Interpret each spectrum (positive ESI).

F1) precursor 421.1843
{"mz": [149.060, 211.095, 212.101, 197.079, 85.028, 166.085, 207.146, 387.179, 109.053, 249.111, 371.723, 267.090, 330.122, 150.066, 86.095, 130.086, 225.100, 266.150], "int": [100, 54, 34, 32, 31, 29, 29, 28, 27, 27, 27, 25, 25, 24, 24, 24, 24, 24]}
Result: Possibly a dimer of the ion at 211.095. Mass differences fit C3H9NO2 to 330.122. Fragments with one fitting formula: 86.095 C5H12N+. Possible markers: 86.095 (leucine or isoleucine immonium). No formula scored well. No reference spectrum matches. Elutes at 3.3 min.

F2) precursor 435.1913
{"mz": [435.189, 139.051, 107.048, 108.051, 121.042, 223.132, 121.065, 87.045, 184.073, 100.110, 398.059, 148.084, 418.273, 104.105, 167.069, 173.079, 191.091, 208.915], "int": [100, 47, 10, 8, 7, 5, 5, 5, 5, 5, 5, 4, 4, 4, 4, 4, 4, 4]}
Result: Fragments with one fitting formula: 100.110 C6H14N+, 87.045 C4H7O2+. No formula scored well. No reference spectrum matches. Elutes at 3.2 min.

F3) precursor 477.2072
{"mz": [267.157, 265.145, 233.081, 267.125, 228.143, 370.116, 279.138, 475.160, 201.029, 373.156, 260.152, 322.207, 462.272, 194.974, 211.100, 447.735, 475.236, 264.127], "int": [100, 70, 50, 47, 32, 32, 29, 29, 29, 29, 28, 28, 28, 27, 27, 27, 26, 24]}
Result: Ion formula probably C25H33O9+. This scan alone may not settle the call. Much of the strong signal is not assigned to this ion. Elutes at 3.3 min.

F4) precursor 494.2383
{"mz": [315.158, 107.049, 297.150, 267.087, 233.118, 283.153, 391.152, 151.039, 237.092, 248.098, 243.176, 486.788, 221.078, 108.059, 208.124, 345.131, 314.097, 287.083], "int": [100, 69, 29, 24, 23, 23, 23, 21, 21, 21, 21, 21, 20, 19, 19, 19, 19, 18], "assignment": ["C19H23O4+", "C7H7O+", "C19H21O3+", "C13H15O6+", "C14H17O3+", "C15H23O5+", "C24H23O5+", "C8H7O3+", "C16H13O2+", "", "C17H23O+", "", "C12H13O4+", "", "", "C19H21O6+", "", ""]}
Result: Tentatively O=C(CCc1ccc(O)cc1)CC(CCc1ccc(O)cc1)OC1OC(CO)C(O)C(O)C1O or a related isomer (C25H32O9, [M+NH4]+). Likely class: Diarylheptanoids. This scan alone may not settle the call. Elutes at 3.2 min.
Structure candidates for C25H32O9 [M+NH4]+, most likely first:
  O=C(CCc1ccc(O)cc1)CC(CCc1ccc(O)cc1)OC1OC(CO)C(O)C(O)C1O, p=0.56
  not listed, p=0.44

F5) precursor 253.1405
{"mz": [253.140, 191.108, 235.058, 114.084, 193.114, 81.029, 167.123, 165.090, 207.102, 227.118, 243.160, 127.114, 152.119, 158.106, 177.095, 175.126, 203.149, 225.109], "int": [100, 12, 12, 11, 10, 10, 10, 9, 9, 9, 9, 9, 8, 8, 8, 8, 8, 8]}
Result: Ion formula probably C12H22NaO4+. This scan alone may not settle the call. Elutes at 3.1 min.

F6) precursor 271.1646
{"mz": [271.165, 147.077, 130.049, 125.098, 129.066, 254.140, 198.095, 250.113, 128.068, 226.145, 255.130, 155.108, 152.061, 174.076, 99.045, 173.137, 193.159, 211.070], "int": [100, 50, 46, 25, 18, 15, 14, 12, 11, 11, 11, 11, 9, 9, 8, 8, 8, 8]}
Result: Ion formula probably C13H23N2O4+. Elutes at 3.2 min.

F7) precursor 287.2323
{"mz": [184.169, 287.234, 185.172, 127.112, 269.137, 123.116, 257.071, 253.147], "int": [100, 26, 18, 7, 7, 6, 6, 5], "assignment": ["C11H22NO+", "C15H31N2O3+ (precursor)", "", "C8H15O+", "", "C9H15+", "", ""]}
Result: Ion formula probably C15H31N2O3+. This scan alone may not settle the call. Elutes at 3.3 min.
Structure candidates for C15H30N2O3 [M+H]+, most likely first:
  carboxymethyl-dimethyl-[3-(octanoylamino)propyl]azanium, CCCCCCCC(=O)NCCC[N+](C)(C)CC(=O)[O-], p=0.38
  not listed, p=0.62

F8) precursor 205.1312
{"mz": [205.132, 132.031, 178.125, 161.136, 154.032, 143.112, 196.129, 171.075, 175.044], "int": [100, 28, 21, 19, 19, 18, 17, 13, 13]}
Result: Ion formula probably C10H18N2NaO+. This scan alone may not settle the call. Much of the strong signal is not assigned to this ion. Elutes at 3.3 min.

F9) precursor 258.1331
{"mz": [111.080, 130.049, 258.135, 155.113, 223.131, 207.143, 147.073, 241.102, 95.074, 169.047, 171.135, 205.124, 137.095, 99.045, 185.085, 243.129, 130.073, 242.131], "int": [100, 28, 24, 21, 17, 15, 15, 14, 14, 14, 12, 12, 12, 11, 11, 11, 11, 11], "assignment": ["C7H11O+", "C5H8NO3+", "C12H20NO5+ (precursor)", "", "", "", "", "", "", "", "", "", "C9H13O+", "C5H7O2+", "", "", "", ""]}
Result: C12H20NO5+; most likely C12H19NO5 as [M+H]+. No structure assigned. Likely class: Carboxylic acids and derivatives. This scan alone may not settle the call. Elutes at 3.1 min.
Structure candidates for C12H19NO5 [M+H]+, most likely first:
  2-[[(E)-hept-5-enoyl]amino]pentanedioic acid, CC=CCCCC(=O)NC(CCC(=O)O)C(=O)O, p=0.14
  2-(hept-6-enoylamino)pentanedioic acid, C=CCCCCC(=O)NC(CCC(=O)O)C(=O)O, p=0.13
  2-[[(E)-hept-2-enoyl]amino]pentanedioic acid, CCCCC=CC(=O)NC(CCC(=O)O)C(=O)O, p=0.09
  not listed, p=0.64

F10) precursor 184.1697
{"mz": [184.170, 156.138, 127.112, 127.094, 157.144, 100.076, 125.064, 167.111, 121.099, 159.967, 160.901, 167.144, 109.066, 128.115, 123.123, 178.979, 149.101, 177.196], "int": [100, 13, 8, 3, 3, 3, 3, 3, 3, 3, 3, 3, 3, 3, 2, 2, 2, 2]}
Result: C11H22NO+; most likely C11H21NO as [M+H]+. No structure assigned. Elutes at 3.3 min.

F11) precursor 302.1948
{"mz": [267.159, 130.050, 285.177, 191.105, 147.076, 209.118, 268.151, 167.108, 156.140, 101.073, 139.113, 179.109, 207.138, 174.149, 249.147, 231.115, 121.100, 157.042], "int": [100, 60, 39, 37, 36, 32, 21, 20, 18, 18, 17, 16, 15, 14, 13, 12, 11, 11], "assignment": ["C15H23O4+ (H2O + NH3 lost)", "C5H8NO3+", "", "C12H15O2+", "", "C12H17O3+ (C3H11NO2 lost)", "C14H22NO4+ (CH6O lost)", "C10H15O2+", "C9H18NO+", "", "C9H15O+", "", "C13H19O2+ (C2H9NO3 lost)", "C9H20NO2+", "C15H21O3+ (2 H2O + NH3 lost)", "", "C9H13+", ""]}
Result: Ion formula probably C15H28NO5+. Elutes at 3.1 min.

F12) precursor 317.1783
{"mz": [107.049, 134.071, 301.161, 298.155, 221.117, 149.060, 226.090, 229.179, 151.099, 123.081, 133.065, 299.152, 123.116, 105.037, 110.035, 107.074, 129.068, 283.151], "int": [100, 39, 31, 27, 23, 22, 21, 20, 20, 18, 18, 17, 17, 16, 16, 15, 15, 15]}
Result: Ion formula probably C19H25O4+. This scan alone may not settle the call. Elutes at 3.2 min.

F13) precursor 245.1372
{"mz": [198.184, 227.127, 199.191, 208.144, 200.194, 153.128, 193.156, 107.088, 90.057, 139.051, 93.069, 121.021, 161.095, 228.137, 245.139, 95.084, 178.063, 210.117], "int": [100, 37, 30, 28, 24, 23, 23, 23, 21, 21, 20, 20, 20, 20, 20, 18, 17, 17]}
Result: Ion formula probably C12H21O5+. This scan alone may not settle the call. Much of the strong signal is not assigned to this ion. Elutes at 3.0 min.

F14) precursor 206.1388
{"mz": [189.114, 125.095, 99.041, 171.099, 95.086, 161.133, 190.141, 175.034, 107.087, 190.113, 191.128, 189.082], "int": [100, 19, 14, 11, 11, 11, 10, 10, 8, 8, 7, 7], "assignment": ["C9H17O4+ (NH3 lost)", "C8H13O+ (CH7NO3 lost)", "", "", "C7H11+", "", "", "", "C8H11+ (CH9NO4 lost)", "", "", ""]}
Result: [M+NH4]+ of C9H16O4, probably Azelaic acid, O=C(O)CCCCCCCC(=O)O. Likely class: Fatty Acyls. This scan alone may not settle the call. Elutes at 3.1 min.
Structure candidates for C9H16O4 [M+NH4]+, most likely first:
  Azelaic acid, O=C(O)CCCCCCCC(=O)O, p=0.80
  not listed, p=0.20

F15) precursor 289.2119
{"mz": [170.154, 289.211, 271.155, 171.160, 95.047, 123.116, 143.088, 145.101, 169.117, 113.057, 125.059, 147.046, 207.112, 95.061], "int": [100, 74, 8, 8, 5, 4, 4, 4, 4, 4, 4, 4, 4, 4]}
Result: Ranked ion formulas (unconfirmed): C14H29N2O4+ 0.10. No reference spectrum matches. Elutes at 3.2 min.

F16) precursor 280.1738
{"mz": [113.060, 227.129, 245.138, 243.185, 234.113, 180.084, 101.059, 149.016, 229.137, 149.096, 192.103, 127.114, 228.140, 107.084, 130.050, 142.047, 151.082, 183.105], "int": [100, 38, 24, 19, 18, 17, 16, 16, 15, 15, 15, 14, 14, 14, 14, 14, 14, 13], "assignment": ["C6H9O2+", "C12H19O4+ (2 H2O + NH3 lost)", "C12H21O5+ (H2O + NH3 lost)", "", "", "", "C5H9O2+", "", "", "C10H13O+", "C11H14NO2+ (CH12O4 lost)", "", "", "C8H11+", "C5H8NO3+", "", "", ""]}
Result: Ion formula probably C12H26NO6+. This scan alone may not settle the call. Elutes at 3.1 min.

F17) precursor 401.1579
{"mz": [383.145, 401.158, 330.110, 167.069, 316.094, 315.084, 371.149, 217.082, 259.055, 272.155, 263.107, 219.079, 321.086, 292.079, 369.129, 235.078, 279.104, 336.102], "int": [100, 68, 62, 57, 55, 47, 45, 43, 36, 34, 33, 32, 31, 31, 31, 30, 26, 25], "assignment": ["C22H23O6+ (H2O lost)", "C22H25O7+ (precursor)", "", "C9H11O3+", "", "C17H15O6+ (C5H10O lost)", "C21H23O6+ (CH2O lost)", "", "", "", "C18H15O2+", "C16H11O+", "", "", "C21H21O6+ (CH4O lost)", "C16H11O2+", "C18H15O3+", ""]}
Result: Ion formula probably C22H25O7+. This scan alone may not settle the call. Elutes at 3.1 min.

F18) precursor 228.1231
{"mz": [149.060, 211.097, 105.032, 209.157, 150.063, 184.170, 212.102, 106.036, 93.074, 95.043, 127.115, 180.014, 183.105, 99.045, 107.086, 210.111, 95.084, 193.124], "int": [100, 79, 27, 25, 23, 18, 16, 14, 10, 9, 8, 8, 8, 8, 7, 7, 7, 7], "assignment": ["C9H9O2+ (piece *CCOC(=O)c1ccccc1)", "C11H15O4+ (NH3 lost)", "C7H5O+ benzoyl", "", "", "", "", "", "", "", "", "", "", "C5H7O2+", "C8H11+", "C11H16NO3+ (H2O lost)", "C7H11+", ""]}
Result: [M+NH4]+ of C11H14O4, probably 2-(2-Hydroxyethoxy)ethyl benzoate, O=C(OCCOCCO)c1ccccc1. Likely class: Benzene and substituted derivatives. Elutes at 3.3 min.
Structure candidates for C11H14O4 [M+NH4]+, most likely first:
  2-(2-Hydroxyethoxy)ethyl benzoate, O=C(OCCOCCO)c1ccccc1, p=0.71
  not listed, p=0.29

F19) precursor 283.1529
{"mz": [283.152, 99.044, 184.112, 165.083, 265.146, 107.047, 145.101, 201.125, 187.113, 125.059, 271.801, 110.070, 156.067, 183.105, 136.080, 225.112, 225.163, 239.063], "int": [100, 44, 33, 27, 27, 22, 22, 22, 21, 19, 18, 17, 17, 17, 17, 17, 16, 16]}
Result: Ion formula probably C15H23O5+. This scan alone may not settle the call. Much of the strong signal is not assigned to this ion. Elutes at 3.1 min.

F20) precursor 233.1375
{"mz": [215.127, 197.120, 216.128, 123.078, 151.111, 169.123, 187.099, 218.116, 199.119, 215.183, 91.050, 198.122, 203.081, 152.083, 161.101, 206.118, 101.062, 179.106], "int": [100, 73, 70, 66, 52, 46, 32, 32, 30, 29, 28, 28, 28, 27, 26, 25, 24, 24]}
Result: Ion formula probably C11H21O5+. Elutes at 3.1 min.

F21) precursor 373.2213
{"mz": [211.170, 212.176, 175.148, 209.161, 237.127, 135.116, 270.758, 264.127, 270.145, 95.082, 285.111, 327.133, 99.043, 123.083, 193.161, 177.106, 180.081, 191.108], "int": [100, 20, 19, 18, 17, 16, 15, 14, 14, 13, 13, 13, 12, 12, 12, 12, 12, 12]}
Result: The ion is C19H33O7+. This scan alone may not settle the call. Much of the strong signal is not assigned to this ion. Elutes at 3.2 min.

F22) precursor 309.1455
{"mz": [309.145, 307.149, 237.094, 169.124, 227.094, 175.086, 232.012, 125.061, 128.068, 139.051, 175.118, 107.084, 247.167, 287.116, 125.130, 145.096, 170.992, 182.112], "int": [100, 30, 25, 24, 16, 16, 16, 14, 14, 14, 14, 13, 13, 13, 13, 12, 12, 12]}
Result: Ion formula probably C15H21N2O5+. This scan alone may not settle the call. Elutes at 3.1 min.

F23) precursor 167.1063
{"mz": [167.107, 125.097, 123.069, 85.065, 122.104, 139.112, 97.101, 121.100, 107.088, 151.094, 149.098, 105.066, 97.134], "int": [100, 48, 44, 42, 41, 38, 36, 36, 34, 33, 26, 22, 16], "assignment": ["C10H15O2+ (precursor)", "C8H13O+ (C2H2O lost)", "", "C5H9O+ (C5H6O lost)", "", "C9H15O+ (CO lost)", "C7H13+ (C3H2O2 lost)", "C9H13+ (CH2O2 lost)", "", "", "C10H13O+ (H2O lost)", "", ""]}
Result: C10H15O2+; most likely C10H14O2 as [M+H]+. No structure assigned. Elutes at 3.1 min.
Structure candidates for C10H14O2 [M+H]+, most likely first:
  7-butyl-3H-oxepin-2-one, CCCCC1=CC=CCC(=O)O1, p=0.26
  6-Oxocamphor, CC12C(=O)CC(CC1=O)C2(C)C, p=0.13
  4,5-dimethylocta-3,5-diene-2,7-dione, CC(=O)C=C(C)C(C)=CC(C)=O, p=0.09
  not listed, p=0.52

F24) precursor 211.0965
{"mz": [149.061, 105.033, 150.063, 211.099], "int": [100, 24, 12, 5], "assignment": ["C9H9O2+ (piece *CCOC(=O)c1ccccc1)", "C7H5O+ benzoyl", "", "C11H15O4+ (precursor)"]}
Result: [M+H]+ of C11H14O4, probably 2-(2-Hydroxyethoxy)ethyl benzoate, O=C(OCCOCCO)c1ccccc1. Likely class: Benzene and substituted derivatives. This scan alone may not settle the call. Elutes at 3.3 min.
Structure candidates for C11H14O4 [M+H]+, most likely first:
  2-(2-Hydroxyethoxy)ethyl benzoate, O=C(OCCOCCO)c1ccccc1, p=0.76
  not listed, p=0.24

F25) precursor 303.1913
{"mz": [303.192, 130.049, 268.157, 285.181, 147.078, 267.159, 209.118, 129.067, 101.072, 148.076, 286.181, 173.057, 156.141, 94.073, 144.074, 223.135, 127.076, 131.050], "int": [100, 84, 81, 71, 66, 63, 33, 21, 18, 17, 17, 16, 15, 14, 14, 14, 14, 14], "assignment": ["C14H27N2O5+ (precursor)", "C5H8NO3+", "C14H22NO4+ (H2O + NH3 lost)", "C14H25N2O4+ (H2O lost)", "C5H11N2O3+", "", "C12H17O3+ (C2H10N2O2 lost)", "C5H9N2O2+", "C4H9N2O+", "C9H10NO+", "", "C6H9N2O4+", "", "", "", "C13H19O3+ (CH8N2O2 lost)", "C7H11O2+", "C9H7O+"]}
Result: Ion formula probably C14H27N2O5+. Likely class: Carboxylic acids and derivatives. Elutes at 3.2 min.
Structure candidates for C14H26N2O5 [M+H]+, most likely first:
  3-hydroxynonanoyl glutamine, CCCCCCC(O)CC(=O)NC(CCC(N)=O)C(=O)O (in silico), p=0.08
  CCCCCC(C)(O)CC(=O)NC(CCC(N)=O)C(=O)O, p=0.05
  not listed, p=0.87

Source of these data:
Sample origin: Homo sapiens
Mass spectrometer: maXis
Clinical group: healthy
Material: skin swab, armpit
Time: Week 12
Method: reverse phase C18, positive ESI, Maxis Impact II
Dataset: Lululemon clothes study
